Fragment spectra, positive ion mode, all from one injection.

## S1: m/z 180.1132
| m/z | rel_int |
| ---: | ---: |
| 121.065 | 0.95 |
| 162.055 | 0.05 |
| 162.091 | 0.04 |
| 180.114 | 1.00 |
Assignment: Likely formula C9H13N3O ([M+H]+, ion C9H14N3O+). Elutes at 1.8 min.
Peak assignments: 121.065 = C8H9O+ (CH5N3 lost) | 180.114 = precursor

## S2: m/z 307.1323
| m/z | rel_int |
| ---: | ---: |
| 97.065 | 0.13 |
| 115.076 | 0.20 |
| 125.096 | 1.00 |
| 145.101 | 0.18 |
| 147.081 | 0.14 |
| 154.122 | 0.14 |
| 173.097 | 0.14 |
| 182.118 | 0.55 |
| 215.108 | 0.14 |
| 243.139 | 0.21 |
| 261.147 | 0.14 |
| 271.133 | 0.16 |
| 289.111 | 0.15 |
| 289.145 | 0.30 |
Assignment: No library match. Ranked ion formulas (unconfirmed): C12H23N2O5S+ (score 0.15, explains 63%). Low-mass fragments fit 154.122 C9H16NO+, 145.101 C11H13+, 125.096 C8H13O+, 115.076 C6H11O2+, 97.065 C6H9O+. Elutes at 5.5 min.

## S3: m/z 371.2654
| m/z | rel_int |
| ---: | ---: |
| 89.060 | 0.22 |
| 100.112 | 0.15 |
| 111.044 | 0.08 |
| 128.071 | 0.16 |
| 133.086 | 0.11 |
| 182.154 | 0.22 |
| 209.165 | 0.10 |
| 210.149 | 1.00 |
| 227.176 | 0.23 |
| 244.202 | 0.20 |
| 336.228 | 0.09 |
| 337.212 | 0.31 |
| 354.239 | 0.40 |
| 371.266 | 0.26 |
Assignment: [M+H]+ of C18H34N4O4, probably N'-[6-[(6-amino-6-oxohexanoyl)amino]hexyl]hexanediamide, NC(=O)CCCCC(=O)NCCCCCCNC(=O)CCCCC(N)=O. Elutes at 3.3 min.
Peak assignments: 100.112 = C6H14N+ | 111.044 = C6H7O2+ | 128.071 = C6H10NO2+ | 182.154 = C11H20NO+ (C7H15N3O3 lost) | 209.165 = C12H21N2O+ (C6H14N2O3 lost) | 210.149 = C12H20NO2+ (C6H15N3O2 lost) | 227.176 = C12H23N2O2+ (C6H12N2O2 lost) | 244.202 = C12H26N3O2+ (C6H9NO2 lost) | 336.228 = C18H30N3O3+ (H2O + NH3 lost) | 354.239 = C18H32N3O4+ (NH3 lost) | 371.266 = precursor
Chance of each structure for C18H34N4O4 [M+H]+: N'-[6-[(6-amino-6-oxohexanoyl)amino]hexyl]hexanediamide, NC(=O)CCCCC(=O)NCCCCCCNC(=O)CCCCC(N)=O, p=0.75 | something else, p=0.25

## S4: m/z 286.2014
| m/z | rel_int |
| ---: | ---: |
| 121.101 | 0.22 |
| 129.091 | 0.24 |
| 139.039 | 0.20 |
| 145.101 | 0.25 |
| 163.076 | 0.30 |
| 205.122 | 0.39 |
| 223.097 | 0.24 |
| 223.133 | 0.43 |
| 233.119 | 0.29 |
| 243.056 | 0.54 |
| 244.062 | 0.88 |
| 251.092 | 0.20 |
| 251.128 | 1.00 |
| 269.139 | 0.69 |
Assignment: Best ion formula, uncertain: C15H28NO4+. The call may need more than this one scan. Elutes at 6.0 min.
Peak assignments: 121.101 = C9H13+ (C6H15NO4 lost) | 129.091 = C7H13O2+ (C8H15NO2 lost) | 139.039 = C7H7O3+ (C8H21NO lost) | 145.101 = C11H13+ (C4H15NO4 lost) | 205.122 = C13H17O2+ (C2H11NO2 lost) | 223.133 = C13H19O3+ (C2H9NO lost)

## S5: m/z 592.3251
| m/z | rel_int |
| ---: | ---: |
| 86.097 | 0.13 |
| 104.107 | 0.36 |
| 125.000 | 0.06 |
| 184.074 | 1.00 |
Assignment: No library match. Ranked ion formulas (unconfirmed): C28H51NO10P+ (score 0.65, explains 92%); C33H47NNaO7+ (score 0.17, explains 89%); C30H51KNO8+ (score 0.12, explains 92%). The first would be C28H50NO10P as [M+H]+. Under C28H51NO10P+: fragment formulas: 184.074 C5H15NO4P+, 125.000 C2H6O4P+, 104.107 C5H14NO+, 86.097 C5H12N+. Elutes at 5.9 min.

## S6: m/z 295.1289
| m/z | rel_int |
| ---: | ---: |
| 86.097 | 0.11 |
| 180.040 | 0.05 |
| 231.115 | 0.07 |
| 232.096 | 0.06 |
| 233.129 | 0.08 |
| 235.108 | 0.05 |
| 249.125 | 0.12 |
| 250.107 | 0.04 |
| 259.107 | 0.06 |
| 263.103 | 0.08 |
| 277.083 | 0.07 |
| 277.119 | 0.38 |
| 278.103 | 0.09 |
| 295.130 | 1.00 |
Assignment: Likely formula C14H18N2O5 ([M+H]+, ion C14H19N2O5+). Elutes at 2.2 min.
Peak assignments: 86.097 = C5H12N+ | 232.096 = C13H14NO3+ (CH5NO2 lost) | 233.129 = C13H17N2O2+ (CH2O3 lost) | 235.108 = C12H15N2O3+ (C2H4O2 lost) | 249.125 = C13H17N2O3+ (CH2O2 lost) | 259.107 = C14H15N2O3+ (2 H2O lost) | 263.103 = C13H15N2O4+ (CH4O lost) | 277.119 = C14H17N2O4+ (H2O lost) | 278.103 = C14H16NO5+ (NH3 lost) | 295.130 = precursor

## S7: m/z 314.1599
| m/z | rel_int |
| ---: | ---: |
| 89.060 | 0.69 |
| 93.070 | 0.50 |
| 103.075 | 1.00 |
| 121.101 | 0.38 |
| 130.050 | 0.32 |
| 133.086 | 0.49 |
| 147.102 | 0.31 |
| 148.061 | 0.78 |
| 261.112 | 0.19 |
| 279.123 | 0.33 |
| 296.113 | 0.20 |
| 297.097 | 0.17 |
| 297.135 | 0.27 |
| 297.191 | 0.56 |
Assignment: Likely CC(=CCNC(CCC(=O)O)C(=O)O)CCC=C(C)C(=O)O or a close isomer (C15H23NO6, [M+H]+). Class: Carboxylic acids and derivatives. Elutes at 3.6 min.
Peak assignments: 89.060 = C4H9O2+ | 93.070 = C7H9+ | 103.075 = C5H11O2+ | 121.101 = C9H13+ (C6H11NO6 lost) | 130.050 = C5H8NO3+ (C10H16O3 lost) | 133.086 = C6H13O3+ (C9H11NO3 lost) | 147.102 = C7H15O3+ (C8H9NO3 lost) | 148.061 = C5H10NO4+ (C10H14O2 lost) | 261.112 = C15H17O4+ (2 H2O + NH3 lost) | 279.123 = C15H19O5+ (H2O + NH3 lost)
Chance of each structure for C15H23NO6 [M+H]+: CC(=CCNC(CCC(=O)O)C(=O)O)CCC=C(C)C(=O)O, p=0.16 | something else, p=0.84

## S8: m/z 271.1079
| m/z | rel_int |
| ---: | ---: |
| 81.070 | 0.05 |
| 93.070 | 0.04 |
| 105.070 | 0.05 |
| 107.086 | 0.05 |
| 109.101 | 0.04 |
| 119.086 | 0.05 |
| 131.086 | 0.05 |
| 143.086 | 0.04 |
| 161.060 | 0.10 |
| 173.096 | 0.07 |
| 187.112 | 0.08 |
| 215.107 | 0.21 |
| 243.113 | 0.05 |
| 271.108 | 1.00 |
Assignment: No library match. Ranked ion formulas (unconfirmed): C15H15N2O3+ (score 0.78, explains 96%). The first would be C15H14N2O3 as [M+H]+. Under C15H15N2O3+: fragments: 243.113 C14H15N2O2+, 215.107 C14H15O2+, 187.112 C13H15O+, 173.096 C12H13O+, 161.060 C10H9O2+, 143.086 C11H11+, 131.086 C10H11+, 119.086 C9H11+, 107.086 C8H11+, 105.070 C8H9+, 93.070 C7H9+, 81.070 C6H9+. Neutral losses: CO to 243.113. Elutes at 6.4 min.

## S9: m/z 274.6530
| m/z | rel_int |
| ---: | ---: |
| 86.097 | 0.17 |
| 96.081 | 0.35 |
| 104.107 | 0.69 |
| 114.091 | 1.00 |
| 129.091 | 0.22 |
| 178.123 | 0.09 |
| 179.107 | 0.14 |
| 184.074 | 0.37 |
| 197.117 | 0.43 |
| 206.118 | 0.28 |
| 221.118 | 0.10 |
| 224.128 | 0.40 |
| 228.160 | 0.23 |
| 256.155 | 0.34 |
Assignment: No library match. No formula scored well. Elutes at 4.7 min.

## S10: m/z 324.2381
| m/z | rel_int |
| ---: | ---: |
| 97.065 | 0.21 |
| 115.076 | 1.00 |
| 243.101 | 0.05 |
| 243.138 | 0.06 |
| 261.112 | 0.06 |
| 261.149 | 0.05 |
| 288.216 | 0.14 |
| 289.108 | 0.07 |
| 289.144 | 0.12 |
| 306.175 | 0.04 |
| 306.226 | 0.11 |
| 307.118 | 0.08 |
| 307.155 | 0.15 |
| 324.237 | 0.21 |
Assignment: Likely formula C15H30O6 ([M+NH4]+, ion C15H34NO6+). This scan alone may not settle the call. Elutes at 5.5 min.
Peak assignments: 97.065 = C6H9O+ | 115.076 = C6H11O2+ | 324.237 = precursor

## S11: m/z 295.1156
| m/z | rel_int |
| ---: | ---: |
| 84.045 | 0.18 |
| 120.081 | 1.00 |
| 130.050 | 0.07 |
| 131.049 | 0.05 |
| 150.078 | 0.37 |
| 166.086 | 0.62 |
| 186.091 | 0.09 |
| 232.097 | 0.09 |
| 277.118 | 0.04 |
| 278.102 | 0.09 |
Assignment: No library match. No formula scored well. Low-mass fragments fit 166.086 C9H12NO2+, 150.078 C6H8N5+, 130.050 C5H8NO3+, 120.081 C8H10N+, 84.045 C4H6NO+. Elutes at 3.0 min.

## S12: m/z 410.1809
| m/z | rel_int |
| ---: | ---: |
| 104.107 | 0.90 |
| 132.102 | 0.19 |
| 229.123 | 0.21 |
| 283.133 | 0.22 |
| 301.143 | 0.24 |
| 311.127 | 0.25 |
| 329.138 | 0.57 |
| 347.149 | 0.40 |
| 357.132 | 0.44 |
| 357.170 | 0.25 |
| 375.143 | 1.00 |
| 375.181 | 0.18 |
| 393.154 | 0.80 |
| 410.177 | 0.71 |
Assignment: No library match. Ranked ion formulas (unconfirmed): C20H28NO8+ (score 0.80, explains 74%). Under C20H28NO8+: assigned ions: 393.154 C20H25O8+, 375.143 C20H23O7+, 347.149 C19H23O6+, 329.138 C19H21O5+, 301.143 C18H21O4+, 283.133 C18H19O3+, 229.123 C15H17O2+. Neutral losses: NH3 to 393.154, H2O + NH3 to 375.143. Elutes at 5.0 min.

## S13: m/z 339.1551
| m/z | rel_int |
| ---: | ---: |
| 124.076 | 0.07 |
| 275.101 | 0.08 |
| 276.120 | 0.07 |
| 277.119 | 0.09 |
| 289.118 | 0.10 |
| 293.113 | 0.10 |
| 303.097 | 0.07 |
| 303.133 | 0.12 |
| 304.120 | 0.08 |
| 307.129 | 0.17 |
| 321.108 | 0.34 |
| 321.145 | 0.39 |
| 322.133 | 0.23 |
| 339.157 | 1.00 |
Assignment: Best ion formula, uncertain: C16H23N2O6+. Elutes at 2.6 min.
Peak assignments: 124.076 = C7H10NO+ | 277.119 = C14H17N2O4+ (C2H6O2 lost) | 289.118 = C15H17N2O4+ (CH6O2 lost) | 293.113 = C14H17N2O5+ (C2H6O lost) | 303.133 = C16H19N2O4+ (2 H2O lost) | 307.129 = C15H19N2O5+ (CH4O lost) | 321.145 = C16H21N2O5+ (H2O lost) | 339.157 = precursor
Chance of each structure for C16H22N2O6 [M+H]+: Pyriferine b, C=C1CCC(OC)C(=O)C1=C(O)C1(C)NC(=O)CCC(N)C(=O)O1, p=0.11 | something else, p=0.89

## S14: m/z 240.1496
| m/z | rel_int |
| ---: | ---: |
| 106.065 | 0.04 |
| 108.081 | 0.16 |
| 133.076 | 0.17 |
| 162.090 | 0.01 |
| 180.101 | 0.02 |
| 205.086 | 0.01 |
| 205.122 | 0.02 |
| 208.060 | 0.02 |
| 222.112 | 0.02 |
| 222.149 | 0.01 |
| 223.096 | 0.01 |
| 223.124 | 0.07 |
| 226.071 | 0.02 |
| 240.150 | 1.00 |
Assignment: Tentatively Ditolylguanidine, Cc1ccccc1N=C(N)Nc1ccccc1C (C15H17N3, [M+H]+). The call may need more than this one scan. Elutes at 4.8 min.
Peak assignments: 106.065 = C7H8N+ (C8H10N2 lost) | 108.081 = C7H10N+ (C8H8N2 lost) | 133.076 = C8H9N2+ (C7H9N lost) | 223.124 = C15H15N2+ (NH3 lost) | 240.150 = precursor
Chance of each structure for C15H17N3 [M+H]+: Ditolylguanidine, Cc1ccccc1N=C(N)Nc1ccccc1C, p=0.67 | something else, p=0.33

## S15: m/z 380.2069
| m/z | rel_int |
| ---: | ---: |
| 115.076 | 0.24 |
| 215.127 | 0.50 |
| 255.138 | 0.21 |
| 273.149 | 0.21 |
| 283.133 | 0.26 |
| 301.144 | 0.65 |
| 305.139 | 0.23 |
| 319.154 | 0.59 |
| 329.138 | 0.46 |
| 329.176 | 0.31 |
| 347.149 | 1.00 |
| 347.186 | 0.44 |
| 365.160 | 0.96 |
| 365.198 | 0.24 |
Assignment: Likely formula C20H26O6 ([M+NH4]+, ion C20H30NO6+). Elutes at 6.1 min.
Peak assignments: 115.076 = C6H11O2+ | 255.138 = C17H19O2+ (C3H11NO4 lost) | 273.149 = C17H21O3+ (C3H9NO3 lost) | 283.133 = C18H19O3+ (C2H11NO3 lost) | 301.144 = C18H21O4+ (C2H9NO2 lost) | 305.139 = C17H21O5+ (C3H9NO lost) | 319.154 = C18H23O5+ (C2H7NO lost)

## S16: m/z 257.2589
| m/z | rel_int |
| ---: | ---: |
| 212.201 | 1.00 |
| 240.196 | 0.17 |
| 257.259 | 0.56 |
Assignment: [M+H]+ of C15H32N2O, probably N-[3-(dimethylamino)propyl]decanamide, CCCCCCCCCC(=O)NCCCN(C)C. Elutes at 6.8 min.
Peak assignments: 212.201 = C13H26NO+ (C2H7N lost) | 257.259 = precursor
Chance of each structure for C15H32N2O [M+H]+: N-[3-(dimethylamino)propyl]decanamide, CCCCCCCCCC(=O)NCCCN(C)C, p=0.77 | something else, p=0.23

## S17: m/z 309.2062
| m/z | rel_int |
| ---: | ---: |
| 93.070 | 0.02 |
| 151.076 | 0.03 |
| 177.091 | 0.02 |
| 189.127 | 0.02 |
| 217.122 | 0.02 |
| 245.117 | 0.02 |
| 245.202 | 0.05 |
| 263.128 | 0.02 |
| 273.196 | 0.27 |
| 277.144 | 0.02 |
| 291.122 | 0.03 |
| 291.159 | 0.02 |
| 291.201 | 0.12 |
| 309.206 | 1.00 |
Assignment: Best ion formula, uncertain: C18H29O4+. Elutes at 5.9 min.

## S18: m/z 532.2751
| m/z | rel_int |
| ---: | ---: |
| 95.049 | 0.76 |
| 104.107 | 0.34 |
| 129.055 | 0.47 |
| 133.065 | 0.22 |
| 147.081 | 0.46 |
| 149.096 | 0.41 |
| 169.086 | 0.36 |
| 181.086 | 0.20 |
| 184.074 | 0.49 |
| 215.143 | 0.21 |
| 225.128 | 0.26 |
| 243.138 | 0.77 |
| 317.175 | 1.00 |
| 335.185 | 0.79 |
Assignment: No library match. Ranked ion formulas (unconfirmed): C25H42NO11+ (score 0.88, explains 91%). Under C25H42NO11+: main product ions: 335.185 C19H27O5+, 243.138 C16H19O2+, 225.128 C16H17O+, 215.143 C15H19O+, 181.086 C10H13O3+, 169.086 C9H13O3+, 149.096 C10H13O+, 147.081 C10H11O+, 133.065 C9H9O+, 129.055 C6H9O3+, 95.049 C6H7O+. Elutes at 6.3 min.

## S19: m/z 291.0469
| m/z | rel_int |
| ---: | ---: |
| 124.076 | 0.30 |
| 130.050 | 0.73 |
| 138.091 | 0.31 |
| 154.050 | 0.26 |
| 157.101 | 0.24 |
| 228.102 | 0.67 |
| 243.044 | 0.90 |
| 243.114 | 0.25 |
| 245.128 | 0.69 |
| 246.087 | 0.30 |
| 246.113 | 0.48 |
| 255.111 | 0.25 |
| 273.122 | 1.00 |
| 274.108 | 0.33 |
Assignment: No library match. No formula scored well. Neutral losses: CH4S to 243.044. Low-mass fragments fit 130.050 C5H8NO3+. Elutes at 5.0 min.

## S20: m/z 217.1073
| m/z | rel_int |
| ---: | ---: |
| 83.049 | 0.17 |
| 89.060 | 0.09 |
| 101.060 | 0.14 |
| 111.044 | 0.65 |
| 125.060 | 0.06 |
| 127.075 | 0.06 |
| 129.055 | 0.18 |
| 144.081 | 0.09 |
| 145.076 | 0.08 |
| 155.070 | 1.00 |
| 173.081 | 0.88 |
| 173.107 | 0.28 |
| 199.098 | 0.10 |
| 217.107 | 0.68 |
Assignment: [M+H]+ of C10H16O5; a weak lead is Lactone G (AA-DEG), O=C1CCCCC(=O)OCCOCCO1 or something close to it. Elutes at 3.4 min.
Peak assignments: 83.049 = C5H7O+ (C5H10O4 lost) | 89.060 = C4H9O2+ (C6H8O3 lost) | 101.060 = C5H9O2+ (C5H8O3 lost) | 111.044 = C6H7O2+ (C4H10O3 lost) | 125.060 = C7H9O2+ (C3H8O3 lost) | 127.075 = C7H11O2+ (C3H6O3 lost) | 129.055 = C6H9O3+ (C4H8O2 lost) | 155.070 = C8H11O3+ (C2H6O2 lost) | 173.081 = C8H13O4+ (C2H4O lost) | 217.107 = precursor
Chance of each structure for C10H16O5 [M+H]+: Lactone G (AA-DEG), O=C1CCCCC(=O)OCCOCCO1, p=0.30 | something else, p=0.70

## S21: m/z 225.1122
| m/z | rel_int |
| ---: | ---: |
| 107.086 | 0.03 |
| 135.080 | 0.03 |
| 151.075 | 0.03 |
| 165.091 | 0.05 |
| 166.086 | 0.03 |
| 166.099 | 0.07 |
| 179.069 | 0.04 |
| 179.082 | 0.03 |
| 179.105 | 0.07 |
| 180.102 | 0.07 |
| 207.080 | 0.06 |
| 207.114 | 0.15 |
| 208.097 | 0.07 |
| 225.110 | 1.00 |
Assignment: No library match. No formula scored well. Neutral losses: C2H4O2 to 165.091. Low-mass fragments fit 135.080 C9H11O+, 107.086 C8H11+. Elutes at 2.1 min.

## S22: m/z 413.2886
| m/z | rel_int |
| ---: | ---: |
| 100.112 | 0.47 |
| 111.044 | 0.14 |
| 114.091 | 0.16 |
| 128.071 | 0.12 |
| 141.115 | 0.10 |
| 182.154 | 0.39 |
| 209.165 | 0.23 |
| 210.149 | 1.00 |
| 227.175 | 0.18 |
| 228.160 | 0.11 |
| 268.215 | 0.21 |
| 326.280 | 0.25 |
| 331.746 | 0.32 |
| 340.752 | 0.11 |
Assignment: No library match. No formula scored well. Low-mass fragments fit 128.071 C6H10NO2+, 114.091 C6H12NO+, 111.044 C6H7O2+, 100.112 C6H14N+. Elutes at 5.6 min.

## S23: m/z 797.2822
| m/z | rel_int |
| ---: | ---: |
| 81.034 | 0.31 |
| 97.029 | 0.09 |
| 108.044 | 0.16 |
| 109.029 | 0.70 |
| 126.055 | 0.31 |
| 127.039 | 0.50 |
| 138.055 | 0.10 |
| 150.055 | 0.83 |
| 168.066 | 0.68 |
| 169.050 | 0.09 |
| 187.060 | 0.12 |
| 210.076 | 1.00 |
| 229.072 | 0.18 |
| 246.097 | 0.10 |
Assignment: Best ion formula, uncertain: C32H49N2O21+. Elutes at 3.9 min.
Peak assignments: 81.034 = C5H5O+ | 97.029 = C5H5O2+ | 108.044 = C6H6NO+ | 109.029 = C6H5O2+ | 126.055 = C6H8NO2+ | 127.039 = C6H7O3+ | 138.055 = C7H8NO2+ | 150.055 = C8H8NO2+ | 168.066 = C8H10NO3+ | 169.050 = C8H9O4+ | 187.060 = C8H11O5+ | 210.076 = C10H12NO4+ | 229.072 = C10H13O6+ | 246.097 = C10H16NO6+

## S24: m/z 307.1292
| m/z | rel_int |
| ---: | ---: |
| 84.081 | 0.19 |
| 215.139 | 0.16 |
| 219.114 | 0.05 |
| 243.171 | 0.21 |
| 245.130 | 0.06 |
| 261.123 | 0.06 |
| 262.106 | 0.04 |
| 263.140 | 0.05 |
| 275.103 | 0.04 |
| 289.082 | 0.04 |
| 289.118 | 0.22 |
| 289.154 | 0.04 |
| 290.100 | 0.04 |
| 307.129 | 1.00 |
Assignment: Best ion formula, uncertain: C15H19N2O5+. Elutes at 2.1 min.
Peak assignments: 84.081 = C5H10N+ | 245.130 = C14H17N2O2+ (CH2O3 lost) | 261.123 = C14H17N2O3+ (CH2O2 lost) | 263.140 = C14H19N2O3+ (CO2 lost) | 275.103 = C14H15N2O4+ (CH4O lost) | 289.118 = C15H17N2O4+ (H2O lost) | 307.129 = precursor

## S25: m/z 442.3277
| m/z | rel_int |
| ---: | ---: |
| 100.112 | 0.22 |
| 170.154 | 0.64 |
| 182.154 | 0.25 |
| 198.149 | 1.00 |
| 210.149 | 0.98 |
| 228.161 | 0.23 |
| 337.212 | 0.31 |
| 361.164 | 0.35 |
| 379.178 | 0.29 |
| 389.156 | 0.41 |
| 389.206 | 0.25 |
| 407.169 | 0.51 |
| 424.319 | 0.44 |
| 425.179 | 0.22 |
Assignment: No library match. Ranked ion formulas (unconfirmed): C23H44N3O5+ (score 0.70, explains 40%). The first would be C23H43N3O5 as [M+H]+. Under C23H44N3O5+: fragment formulas: 210.149 C12H20NO2+, 198.149 C11H20NO2+, 182.154 C11H20NO+, 170.154 C10H20NO+, 100.112 C6H14N+. Elutes at 6.2 min.

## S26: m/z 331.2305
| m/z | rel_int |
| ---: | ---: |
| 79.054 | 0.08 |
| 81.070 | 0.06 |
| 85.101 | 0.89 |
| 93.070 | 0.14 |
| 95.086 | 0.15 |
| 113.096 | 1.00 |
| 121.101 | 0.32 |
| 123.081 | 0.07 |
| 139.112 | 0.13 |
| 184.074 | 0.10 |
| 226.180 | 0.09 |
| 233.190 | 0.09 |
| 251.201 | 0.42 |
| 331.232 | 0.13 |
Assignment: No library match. Ranked ion formulas (unconfirmed): C18H35O3S+ (score 0.37, explains 86%). Low-mass fragments fit 139.112 C9H15O+, 123.081 C8H11O+, 121.101 C9H13+, 113.096 C7H13O+, 95.086 C7H11+, 93.070 C7H9+, 85.101 C6H13+, 81.070 C6H9+, 79.054 C6H7+. Elutes at 6.7 min.

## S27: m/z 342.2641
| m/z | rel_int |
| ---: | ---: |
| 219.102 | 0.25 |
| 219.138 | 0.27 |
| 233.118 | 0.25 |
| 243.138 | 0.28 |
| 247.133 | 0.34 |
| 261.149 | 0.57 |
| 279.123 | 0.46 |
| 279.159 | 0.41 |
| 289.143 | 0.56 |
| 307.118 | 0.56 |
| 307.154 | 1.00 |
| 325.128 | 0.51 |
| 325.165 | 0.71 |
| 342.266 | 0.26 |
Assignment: Composition C19H36NO4+; not identified further. This scan alone may not settle the call. Some main peaks are unassigned, so the spectrum may be mixed. Elutes at 6.0 min.

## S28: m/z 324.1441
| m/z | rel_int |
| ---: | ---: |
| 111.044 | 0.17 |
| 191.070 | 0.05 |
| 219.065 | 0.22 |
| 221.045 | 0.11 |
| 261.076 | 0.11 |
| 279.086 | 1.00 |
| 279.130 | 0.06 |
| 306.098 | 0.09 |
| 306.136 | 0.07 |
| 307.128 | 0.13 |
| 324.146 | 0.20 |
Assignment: Best ion formula, uncertain: C16H22NO6+. Elutes at 3.0 min.
Peak assignments: 111.044 = C6H7O2+ | 191.070 = C11H11O3+ (C5H11NO3 lost) | 219.065 = C12H11O4+ (C4H11NO2 lost) | 221.045 = C11H9O5+ (C5H13NO lost) | 261.076 = C14H13O5+ (C2H9NO lost) | 279.086 = C14H15O6+ (C2H7N lost) | 324.146 = precursor

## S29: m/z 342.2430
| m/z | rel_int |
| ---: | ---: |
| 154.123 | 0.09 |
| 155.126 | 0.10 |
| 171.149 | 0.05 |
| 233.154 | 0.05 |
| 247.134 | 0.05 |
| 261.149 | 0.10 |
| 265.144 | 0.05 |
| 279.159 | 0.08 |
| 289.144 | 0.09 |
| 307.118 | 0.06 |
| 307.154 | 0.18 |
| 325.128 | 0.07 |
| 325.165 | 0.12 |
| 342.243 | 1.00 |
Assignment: Likely formula C22H31NO2 ([M+H]+, ion C22H32NO2+). Elutes at 6.1 min.

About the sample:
Source given for the study: Ocean Environmental Samples
Instrument: Q Exactive
Study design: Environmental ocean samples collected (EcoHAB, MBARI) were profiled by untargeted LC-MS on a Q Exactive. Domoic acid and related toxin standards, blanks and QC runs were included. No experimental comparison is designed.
This injection: method: Q Exactive
Study: 220420 EcoHABMBARI0421 EnvMetabOrbi
